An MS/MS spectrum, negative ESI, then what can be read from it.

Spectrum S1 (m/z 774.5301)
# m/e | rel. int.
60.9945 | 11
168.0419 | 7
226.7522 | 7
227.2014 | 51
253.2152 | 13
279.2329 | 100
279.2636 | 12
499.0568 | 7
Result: Tentatively the lipid PE 34:2 (C39H74NO8P, [M+CH3COO]-). Another ion of the same compound would help confirm this. Estimated probability 0.59. Retention time: 9.0 min.
Fragment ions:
  279.2329 C18H31O2-

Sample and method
Source: Mus musculus
Mass spectrometer: Thermo Q Exactive HF-X Orbitrap
This injection: genotype: p53 K316P mutant; material: liver; extract: water/methanol/MTBE liquid-liquid partition; strain: C57BL/6J; method: reversed phase C18 lipidomics, positive/negative switching; experimental factor(s): p53 K316P m/m
Data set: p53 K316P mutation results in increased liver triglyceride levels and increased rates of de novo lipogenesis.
